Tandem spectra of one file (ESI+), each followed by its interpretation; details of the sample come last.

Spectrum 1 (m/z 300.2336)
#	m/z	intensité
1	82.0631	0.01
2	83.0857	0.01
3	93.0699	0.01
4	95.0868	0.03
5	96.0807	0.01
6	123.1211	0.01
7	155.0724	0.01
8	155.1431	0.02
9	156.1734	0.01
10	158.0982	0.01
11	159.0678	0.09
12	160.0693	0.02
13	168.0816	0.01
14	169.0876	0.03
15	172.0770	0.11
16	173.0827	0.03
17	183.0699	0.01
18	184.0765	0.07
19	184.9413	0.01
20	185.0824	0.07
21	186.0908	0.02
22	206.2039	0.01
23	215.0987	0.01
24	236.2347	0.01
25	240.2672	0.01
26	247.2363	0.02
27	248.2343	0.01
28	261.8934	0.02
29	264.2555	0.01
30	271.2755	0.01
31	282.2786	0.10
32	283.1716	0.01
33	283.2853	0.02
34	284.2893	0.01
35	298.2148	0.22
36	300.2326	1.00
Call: Ion formula probably C20H30NO+. This scan alone may not settle the call. Eluted at 6.2 min.

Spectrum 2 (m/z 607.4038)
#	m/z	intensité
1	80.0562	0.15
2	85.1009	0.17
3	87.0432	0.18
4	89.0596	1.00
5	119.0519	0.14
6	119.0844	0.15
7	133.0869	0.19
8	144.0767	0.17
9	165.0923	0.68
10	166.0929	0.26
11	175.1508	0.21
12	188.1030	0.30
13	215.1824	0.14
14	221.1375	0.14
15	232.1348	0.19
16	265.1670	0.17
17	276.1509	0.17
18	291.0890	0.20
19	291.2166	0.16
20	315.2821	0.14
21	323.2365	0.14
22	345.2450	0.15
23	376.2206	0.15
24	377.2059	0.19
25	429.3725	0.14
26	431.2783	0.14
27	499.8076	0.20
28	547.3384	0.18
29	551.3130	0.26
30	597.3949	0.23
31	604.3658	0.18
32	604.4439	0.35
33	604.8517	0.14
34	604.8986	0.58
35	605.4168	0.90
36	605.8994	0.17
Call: Small ions: 144.0767 C5H10N3O2+, 89.0596 C4H9O2+, 85.1009 C6H13+. Commonly read as 89.0596 (polyethylene glycol unit), though other structures fit. Eluted at 6.7 min.

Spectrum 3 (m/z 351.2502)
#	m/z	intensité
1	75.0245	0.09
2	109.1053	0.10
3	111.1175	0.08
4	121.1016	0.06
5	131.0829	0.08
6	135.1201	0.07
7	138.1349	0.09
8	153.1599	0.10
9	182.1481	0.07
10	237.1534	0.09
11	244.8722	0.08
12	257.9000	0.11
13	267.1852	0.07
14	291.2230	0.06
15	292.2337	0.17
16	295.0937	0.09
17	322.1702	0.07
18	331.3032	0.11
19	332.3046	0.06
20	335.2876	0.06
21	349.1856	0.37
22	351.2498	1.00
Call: Small ions: 121.1016 C9H13+, 111.1175 C8H15+. Eluted at 7.5 min.

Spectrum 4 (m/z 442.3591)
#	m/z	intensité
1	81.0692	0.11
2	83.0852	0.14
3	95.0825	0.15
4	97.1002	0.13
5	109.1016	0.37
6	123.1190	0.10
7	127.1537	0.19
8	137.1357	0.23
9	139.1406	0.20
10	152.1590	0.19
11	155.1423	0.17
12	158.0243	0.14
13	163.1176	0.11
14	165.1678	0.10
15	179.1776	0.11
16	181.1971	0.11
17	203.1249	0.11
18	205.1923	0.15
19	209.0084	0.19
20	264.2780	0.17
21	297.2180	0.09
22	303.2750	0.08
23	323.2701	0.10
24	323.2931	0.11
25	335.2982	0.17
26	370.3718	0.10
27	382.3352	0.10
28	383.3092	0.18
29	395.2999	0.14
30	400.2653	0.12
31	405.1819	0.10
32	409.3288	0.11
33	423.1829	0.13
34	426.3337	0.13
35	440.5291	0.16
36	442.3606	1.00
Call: Small ions: 109.1016 C8H13+, 83.0852 C6H11+. Eluted at 8.0 min.

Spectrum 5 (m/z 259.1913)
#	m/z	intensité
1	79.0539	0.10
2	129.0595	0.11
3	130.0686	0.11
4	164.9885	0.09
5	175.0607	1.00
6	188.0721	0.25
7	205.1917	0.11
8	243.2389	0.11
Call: Ion formula probably C14H27O4+. Possibly formed in the source. Some main peaks are unassigned, so the spectrum may be mixed. Eluted at 8.4 min.

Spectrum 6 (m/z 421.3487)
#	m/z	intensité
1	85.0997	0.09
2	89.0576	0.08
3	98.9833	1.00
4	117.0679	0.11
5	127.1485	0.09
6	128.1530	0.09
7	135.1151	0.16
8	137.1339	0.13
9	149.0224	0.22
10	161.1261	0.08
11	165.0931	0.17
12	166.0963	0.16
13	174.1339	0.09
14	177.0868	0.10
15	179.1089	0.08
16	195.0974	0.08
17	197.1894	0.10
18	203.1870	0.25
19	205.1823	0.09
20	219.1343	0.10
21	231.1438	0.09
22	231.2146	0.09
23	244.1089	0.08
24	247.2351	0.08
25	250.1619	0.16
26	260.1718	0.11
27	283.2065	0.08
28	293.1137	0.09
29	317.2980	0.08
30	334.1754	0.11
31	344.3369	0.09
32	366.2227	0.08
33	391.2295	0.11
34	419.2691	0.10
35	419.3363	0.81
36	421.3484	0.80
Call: Small ions: 127.1485 C9H19+. Eluted at 8.7 min.

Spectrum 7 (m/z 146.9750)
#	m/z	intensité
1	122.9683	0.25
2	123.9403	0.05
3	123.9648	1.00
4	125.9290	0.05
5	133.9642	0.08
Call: Likely inorganic or metal-containing ion. Estimated probability 0.80. Eluted at 9.7 min.

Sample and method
Source: Homo sapiens
Instrument: maXis impact HD
Sample: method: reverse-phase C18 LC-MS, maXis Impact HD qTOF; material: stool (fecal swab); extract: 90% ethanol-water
Dataset: American Gut Phase 1 - Metabolomics
